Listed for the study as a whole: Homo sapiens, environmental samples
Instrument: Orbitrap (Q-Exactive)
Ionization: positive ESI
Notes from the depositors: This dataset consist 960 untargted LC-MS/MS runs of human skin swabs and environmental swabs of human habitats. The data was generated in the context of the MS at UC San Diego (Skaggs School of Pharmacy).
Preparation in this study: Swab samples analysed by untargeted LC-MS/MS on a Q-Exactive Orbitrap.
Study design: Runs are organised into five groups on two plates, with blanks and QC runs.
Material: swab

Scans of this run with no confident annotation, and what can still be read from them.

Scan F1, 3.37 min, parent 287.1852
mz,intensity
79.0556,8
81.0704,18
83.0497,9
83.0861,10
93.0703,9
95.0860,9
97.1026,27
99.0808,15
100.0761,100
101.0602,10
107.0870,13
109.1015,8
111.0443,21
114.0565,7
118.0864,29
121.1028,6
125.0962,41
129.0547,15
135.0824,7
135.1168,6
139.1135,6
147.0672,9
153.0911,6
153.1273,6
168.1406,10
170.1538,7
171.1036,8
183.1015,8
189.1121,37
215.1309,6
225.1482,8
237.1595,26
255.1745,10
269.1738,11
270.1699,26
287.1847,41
Best ion formula, uncertain: C15H27O5+.

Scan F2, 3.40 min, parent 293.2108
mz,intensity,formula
85.0653,16,C5H9O+
93.0703,25,C7H9+
95.0859,28,C7H11+
99.0444,21,C5H7O2+
99.0818,15,
105.0701,26,C8H9+
107.0858,44,C8H11+
109.0650,18,C7H9O+
109.1015,16,C8H13+
119.0856,18,C9H11+
121.1014,23,C9H13+
123.0805,33,C8H11O+
125.0613,27,
125.0962,31,C8H13O+
127.1118,47,C8H15O+
133.1012,20,
135.0804,15,C9H11O+
135.1168,18,C10H15+
145.1013,16,C11H13+
147.1168,16,C11H15+
149.0961,23,C10H13O+
154.9893,29,
155.1086,28,
163.1116,19,C11H15O+
175.1480,20,C13H19+
189.1272,22,C13H17O+
191.1064,18,C12H15O2+
193.1585,25,C13H21O+
209.1171,92,C12H17O3+
211.0752,76,
237.0907,49,
251.2269,17,
253.0855,25,
275.1320,25,
275.2049,15,
277.1215,100,
Ion formula C18H29O3+; adduct and structure open. Estimated probability 0.98.

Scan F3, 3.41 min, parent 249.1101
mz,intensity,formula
81.0705,4,C6H9+
85.0653,4,C5H9O+
93.0704,4,C7H9+
95.0495,4,C6H7O+
95.0860,5,C7H11+
99.0455,5,
105.0702,4,C8H9+
107.0495,5,C7H7O+
107.0857,4,C8H11+
109.0650,4,C7H9O+
119.0857,3,C9H11+
121.0651,4,C8H9O+
121.1013,4,C9H13+
123.0804,3,C8H11O+
125.0963,2,C8H13O+
131.0855,5,C10H11+
133.1029,4,
135.0823,4,
145.1010,6,C11H13+
147.1170,3,C11H15+
149.0980,4,
159.0802,5,C11H11O+
163.1114,3,C11H15O+
171.1165,2,
173.0960,11,C12H13O+
187.0756,3,
187.1116,6,
189.1272,3,
191.1093,4,
205.1223,3,
215.1066,7,
223.0519,3,
231.1381,4,
233.1168,5,
233.1573,3,
249.1097,100,C12H18NaO4+ precursor
C12H18NaO4+; most likely C12H18O4 as [M+Na]+. No structure assigned. A better scan would help confirm this. Estimated probability 0.89.

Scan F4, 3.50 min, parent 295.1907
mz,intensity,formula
81.0704,15,C6H9+
93.0704,19,C7H9+
95.0495,11,C6H7O+
95.0859,24,C7H11+
97.0653,12,C6H9O+
99.0456,13,
99.0819,11,
105.0703,11,C8H9+
107.0495,13,C7H7O+
107.0858,20,C8H11+
109.0651,16,C7H9O+
109.1014,12,C8H13+
111.0443,13,C6H7O2+
111.0807,12,C7H11O+
119.0871,11,
121.1013,20,C9H13+
123.0806,16,C8H11O+
125.0598,30,C7H9O2+
125.0977,15,
127.0755,10,C7H11O2+
127.1134,24,
133.0649,14,C9H9O+
133.1030,15,
135.1169,12,C10H15+
145.1012,10,C11H13+
149.0981,12,
153.0909,10,C9H13O2+
155.1087,12,
163.1116,18,C11H15O+
181.1221,12,C11H17O2+
191.1064,20,C12H15O2+
209.1171,100,C12H17O3+
210.1207,15,
211.0758,11,
277.1842,15,
295.1937,17,C17H27O4+ precursor
C17H27O4+; most likely C17H26O4 as [M+H]+. No structure assigned. Estimated probability 0.89.

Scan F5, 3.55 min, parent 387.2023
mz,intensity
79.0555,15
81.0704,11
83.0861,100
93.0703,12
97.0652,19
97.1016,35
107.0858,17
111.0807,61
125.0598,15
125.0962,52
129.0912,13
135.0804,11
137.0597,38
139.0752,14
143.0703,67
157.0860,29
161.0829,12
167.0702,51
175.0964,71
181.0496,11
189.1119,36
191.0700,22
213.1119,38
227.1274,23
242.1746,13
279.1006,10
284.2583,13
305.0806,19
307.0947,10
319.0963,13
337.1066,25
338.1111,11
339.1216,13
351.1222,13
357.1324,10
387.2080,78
Small ions: 129.0912 C7H13O2+, 125.0962 C8H13O+, 125.0598 C7H9O2+, 111.0807 C7H11O+, 107.0858 C8H11+, 97.1016 C7H13+, 97.0652 C6H9O+, 93.0703 C7H9+, 83.0861 C6H11+, 81.0704 C6H9+. Ranked ion formulas (unconfirmed): C20H27N4O4+ (89% of fragment height); C19H31O8+ (89% of fragment height).

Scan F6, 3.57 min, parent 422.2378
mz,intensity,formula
83.0860,33,C6H11+
89.0601,14,C4H9O2+
93.0702,8,C7H9+
95.0859,8,C7H11+
97.0652,9,C6H9O+
97.1015,18,C7H13+
99.0444,8,C5H7O2+
107.0857,11,C8H11+
109.0651,7,C7H9O+
111.0807,25,C7H11O+
123.0436,15,C7H7O2+
125.0598,12,C7H9O2+
125.0961,36,C8H13O+
133.0858,9,
135.0805,10,C9H11O+
139.0751,7,C8H11O2+
143.0702,43,C7H11O3+
153.0930,7,
157.0858,17,C8H13O3+
161.0829,12,C10H11NO+•
171.1036,7,
175.0964,40,C8H15O4+
189.1120,36,C9H17O4+
199.0962,26,C10H15O4+
213.1119,84,C11H17O4+
214.1151,12,
217.1067,41,C10H17O5+
227.1274,88,C12H19O4+
228.1310,14,
229.1432,11,C12H21O4+
231.1223,44,C11H19O5+
245.1379,51,C12H21O5+
246.1417,8,
369.1906,14,C19H29O7+
387.2010,100,C19H31O8+
388.2044,26,
Best ion formula, uncertain: C19H36NO9+.

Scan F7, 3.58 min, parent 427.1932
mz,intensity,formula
81.0704,4,C6H9+
83.0496,4,C5H7O+
87.0445,5,C4H7O2+
89.0601,10,C4H9O2+
93.0703,4,C7H9+
95.0495,4,C6H7O+
95.0860,4,C7H11+
97.0652,3,C6H9O+
99.0444,7,C5H7O2+
99.0810,3,C6H11O+
101.0600,3,C5H9O2+
105.0703,3,C8H9+
107.0858,6,C8H11+
109.0651,5,C7H9O+
109.1016,3,C8H13+
111.0807,3,C7H11O+
117.0913,4,C6H13O2+
119.0857,2,C9H11+
121.0664,2,
121.1028,3,
123.0442,6,C7H7O2+
123.0806,3,C8H11O+
125.0962,6,C8H13O+
127.0771,3,
133.0859,6,
133.1011,2,
135.0804,5,C9H11O+
139.0752,2,C8H11O2+
149.0960,3,C10H13O+
151.0389,8,C8H7O3+
153.0909,3,C9H13O2+
165.0569,3,
177.0543,5,C10H9O3+
247.1326,4,
275.1270,5,
427.1932,100,C19H32NaO9+ precursor
Best ion formula, uncertain: C19H32NaO9+. A better scan would help confirm this. Estimated probability 0.68.

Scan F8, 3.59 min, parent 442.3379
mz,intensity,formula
81.0704,3,
83.0496,3,
86.0969,3,
87.0445,3,
89.0602,7,C4H9O2+
93.0702,2,
95.0495,2,
95.0860,3,
97.0650,2,
99.0444,4,C5H7O2+
99.0808,5,C6H11O+
101.0964,3,
107.0857,3,
109.0651,3,
115.0756,9,C6H11O2+
117.0912,100,C6H13O2+
118.0945,8,
123.0805,3,
125.0962,5,C8H13O+
133.0859,4,
135.0804,4,
143.1066,2,
149.0959,2,
153.0908,2,
165.0912,2,
175.1328,42,C9H19O3+
176.1359,5,
233.1745,14,C12H25O4+
234.1771,2,
251.1847,5,C12H27O5+
291.2172,2,
425.3108,11,C21H45O8+
426.3136,4,
Likely PPG (7), CC(O)COC(C)COC(C)COC(C)COC(C)COC(C)COC(C)CO or a close isomer (C21H44O8, [M+NH4]+). Class: Organooxygen compounds. Estimated probability 0.81.
Possible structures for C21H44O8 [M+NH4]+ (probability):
0.44 PPG (7), CC(O)COC(C)COC(C)COC(C)COC(C)COC(C)COC(C)CO
0.10 OCCCOCCCOCCCOCCCOCCCOCCCOCCCO
0.07 CC(O)COCC(C)OCC(C)OCC(C)OCC(C)OCC(C)OCC(C)O
0.39 none of these

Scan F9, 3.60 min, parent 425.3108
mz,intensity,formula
81.0704,8,C6H9+
83.0497,9,C5H7O+
85.0653,8,C5H9O+
87.0445,8,C4H7O2+
89.0602,14,C4H9O2+
93.0702,8,C7H9+
95.0496,10,C6H7O+
95.0860,7,C7H11+
97.0652,7,C6H9O+
99.0444,14,C5H7O2+
99.0808,10,C6H11O+
105.0702,5,C8H9+
107.0858,11,C8H11+
109.0651,14,C7H9O+
109.1017,6,C8H13+
111.0808,9,C7H11O+
115.0756,9,C6H11O2+
117.0912,100,C6H13O2+
118.0944,8,
119.0857,5,C9H11+
121.1014,6,C9H13+
123.0441,12,C7H7O2+
123.0806,7,C8H11O+
125.0961,12,C8H13O+
133.0861,8,
133.1010,6,
135.0804,9,C9H11O+
145.1013,6,C11H13+
149.0962,7,C10H13O+
151.0390,11,C8H7O3+
153.0907,8,C9H13O2+
165.0906,6,C10H13O2+
175.1328,26,C9H19O3+
177.0547,8,
247.1322,10,
275.1273,8,
Likely PPG (7), CC(O)COC(C)COC(C)COC(C)COC(C)COC(C)COC(C)CO or a close isomer (C21H44O8, [M+H]+). Class: Organooxygen compounds. Estimated probability 0.77.
Possible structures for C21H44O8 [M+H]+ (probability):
0.34 PPG (7), CC(O)COC(C)COC(C)COC(C)COC(C)COC(C)COC(C)CO
0.05 OCCCOCCCOCCCOCCCOCCCOCCCOCCCO
0.04 CC(O)COCC(C)OCC(C)OCC(C)OCC(C)OCC(C)OCC(C)O
0.57 none of these

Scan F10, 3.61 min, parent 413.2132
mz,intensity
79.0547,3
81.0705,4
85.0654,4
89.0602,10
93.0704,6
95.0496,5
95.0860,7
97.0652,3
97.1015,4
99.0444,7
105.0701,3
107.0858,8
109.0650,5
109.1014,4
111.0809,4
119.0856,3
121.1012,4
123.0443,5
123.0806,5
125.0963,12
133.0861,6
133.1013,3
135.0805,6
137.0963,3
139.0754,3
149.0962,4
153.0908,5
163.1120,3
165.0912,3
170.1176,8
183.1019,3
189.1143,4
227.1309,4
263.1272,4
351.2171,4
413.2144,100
Small ions: 163.1120 C11H15O+, 149.0962 C10H13O+, 137.0963 C9H13O+, 135.0805 C9H11O+, 125.0963 C8H13O+, 123.0806 C8H11O+, 123.0443 C7H7O2+, 121.1012 C9H13+, 119.0856 C9H11+, 111.0809 C7H11O+, 109.1014 C8H13+, 109.0650 C7H9O+, 107.0858 C8H11+, 105.0701 C8H9+, 99.0444 C5H7O2+, 97.1015 C7H13+, 97.0652 C6H9O+, 95.0860 C7H11+, 95.0496 C6H7O+, 93.0704 C7H9+, 89.0602 C4H9O2+, 85.0654 C5H9O+, 81.0705 C6H9+, 79.0547 C6H7+. Often a marker: 89.0602 (polyethylene glycol unit); isomers are possible. Ranked ion formulas (unconfirmed): C16H33N2O10+ (100% of fragment height).

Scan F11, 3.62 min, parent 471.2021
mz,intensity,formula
80.0550,4,
81.0705,3,
87.0446,8,C4H7O2+
89.0602,20,C4H9O2+
102.0680,4,
105.0702,4,
107.0494,14,C7H7O+
117.0913,6,C6H13O2+
119.0858,3,
125.0962,4,C8H13O+
131.0493,4,C9H7O+
133.0648,15,C9H9O+
133.0859,10,
135.0805,4,C9H11O+
137.0597,19,C8H9O2+
147.0438,5,C9H7O2+
147.0804,6,C10H11O+
149.0597,3,
157.0649,4,
157.1031,3,
161.0596,14,C10H9O2+
162.0674,16,C10H10O2+•
163.0751,6,C10H11O2+
171.0805,3,
175.0754,3,
177.1121,3,
185.0960,8,C13H13O+
229.0858,7,C14H13O3+
235.0752,12,C16H11O2+
249.1275,5,C18H17O+
255.1014,6,C16H15O3+
267.1011,8,C17H15O3+
277.1220,9,C19H17O2+
309.1481,100,C20H21O3+
310.1515,28,
447.3468,3,
Best ion formula, uncertain: C26H31O8+. Estimated probability 0.75.

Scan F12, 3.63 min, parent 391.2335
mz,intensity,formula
79.0548,4,
81.0704,5,C6H9+
83.0860,22,C6H11+
93.0703,6,C7H9+
95.0496,3,
95.0859,5,C7H11+
97.1015,13,C7H13+
99.0444,5,C5H7O2+
107.0858,9,C8H11+
109.0650,5,C7H9O+
109.1014,3,
111.0806,13,C7H11O+
123.0806,5,C8H11O+
125.0961,22,C8H13O+
129.0911,8,C7H13O2+
133.1012,3,
135.0804,5,C9H11O+
139.0752,4,
143.1067,4,
149.0232,100,C8H5O3+
150.0266,10,
153.0911,5,C9H13O2+
157.0859,5,C8H13O3+
167.0338,10,C8H7O4+
171.1015,4,
175.0965,14,C8H15O4+
189.1120,14,C9H17O4+
203.1272,7,C10H19O4+
213.1113,7,
217.1426,7,
227.1273,9,C12H19O4+
231.1216,7,
245.1378,18,C12H21O5+
355.2118,8,C19H31O6+
373.2224,25,C19H33O7+
374.2282,6,
Best ion formula, uncertain: C19H35O8+.

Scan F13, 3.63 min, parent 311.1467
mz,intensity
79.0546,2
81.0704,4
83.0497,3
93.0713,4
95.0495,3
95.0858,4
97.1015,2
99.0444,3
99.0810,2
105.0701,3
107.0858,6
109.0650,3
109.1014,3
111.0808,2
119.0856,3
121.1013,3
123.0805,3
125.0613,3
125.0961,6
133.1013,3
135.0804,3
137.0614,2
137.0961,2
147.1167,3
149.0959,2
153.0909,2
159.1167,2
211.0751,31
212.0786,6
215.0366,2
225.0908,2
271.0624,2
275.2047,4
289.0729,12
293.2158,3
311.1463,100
Ion formula C14H24NaO6+; adduct and structure open. This ion alone may not settle the call.

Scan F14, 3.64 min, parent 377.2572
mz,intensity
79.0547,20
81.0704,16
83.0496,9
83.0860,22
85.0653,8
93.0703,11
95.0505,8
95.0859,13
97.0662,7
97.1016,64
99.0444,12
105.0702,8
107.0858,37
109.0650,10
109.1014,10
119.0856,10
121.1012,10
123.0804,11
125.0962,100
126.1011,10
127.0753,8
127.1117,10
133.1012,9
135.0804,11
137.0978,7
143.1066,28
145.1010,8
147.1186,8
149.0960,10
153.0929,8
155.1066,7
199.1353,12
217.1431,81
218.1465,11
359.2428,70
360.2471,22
Small ions: 145.1010 C11H13+, 125.0962 C8H13O+, 121.1012 C9H13+, 119.0856 C9H11+, 109.1014 C8H13+, 109.0650 C7H9O+, 107.0858 C8H11+, 105.0702 C8H9+, 99.0444 C5H7O2+, 97.1016 C7H13+, 95.0859 C7H11+, 93.0703 C7H9+, 85.0653 C5H9O+, 83.0860 C6H11+, 83.0496 C5H7O+, 81.0704 C6H9+, 79.0547 C6H7+.

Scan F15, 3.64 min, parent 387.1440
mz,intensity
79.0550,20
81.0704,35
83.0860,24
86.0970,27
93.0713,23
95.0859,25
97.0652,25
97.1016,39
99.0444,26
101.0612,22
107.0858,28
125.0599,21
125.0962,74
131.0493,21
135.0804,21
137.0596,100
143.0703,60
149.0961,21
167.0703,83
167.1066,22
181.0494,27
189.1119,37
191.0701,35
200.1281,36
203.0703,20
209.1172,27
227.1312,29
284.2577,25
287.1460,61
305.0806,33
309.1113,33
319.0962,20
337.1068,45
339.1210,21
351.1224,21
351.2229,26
Small ions: 125.0962 C8H13O+, 125.0599 C7H9O2+, 107.0858 C8H11+, 99.0444 C5H7O2+, 97.1016 C7H13+, 97.0652 C6H9O+, 95.0859 C7H11+, 86.0970 C5H12N+, 83.0860 C6H11+, 81.0704 C6H9+, 79.0550 C6H7+. Often a marker: 86.0970 (leucine or isoleucine immonium); isomers are possible.

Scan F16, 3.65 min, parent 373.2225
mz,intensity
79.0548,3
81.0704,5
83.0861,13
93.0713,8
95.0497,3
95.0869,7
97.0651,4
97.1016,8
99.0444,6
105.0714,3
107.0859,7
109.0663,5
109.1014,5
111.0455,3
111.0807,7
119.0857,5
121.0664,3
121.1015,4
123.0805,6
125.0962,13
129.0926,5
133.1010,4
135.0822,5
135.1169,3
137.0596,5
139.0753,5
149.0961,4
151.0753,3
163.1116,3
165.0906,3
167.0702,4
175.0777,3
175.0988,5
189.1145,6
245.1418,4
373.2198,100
Small ions: 149.0961 C10H13O+, 135.1169 C10H15+, 125.0962 C8H13O+, 123.0805 C8H11O+, 121.1015 C9H13+, 119.0857 C9H11+, 111.0807 C7H11O+, 109.1014 C8H13+, 107.0859 C8H11+, 99.0444 C5H7O2+, 97.1016 C7H13+, 97.0651 C6H9O+, 95.0497 C6H7O+, 83.0861 C6H11+, 81.0704 C6H9+, 79.0548 C6H7+. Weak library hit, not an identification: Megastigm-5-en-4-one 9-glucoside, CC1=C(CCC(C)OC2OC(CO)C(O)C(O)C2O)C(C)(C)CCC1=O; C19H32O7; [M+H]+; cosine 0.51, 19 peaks. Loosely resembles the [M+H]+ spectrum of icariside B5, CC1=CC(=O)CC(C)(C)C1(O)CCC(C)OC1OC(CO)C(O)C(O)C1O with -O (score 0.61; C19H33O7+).
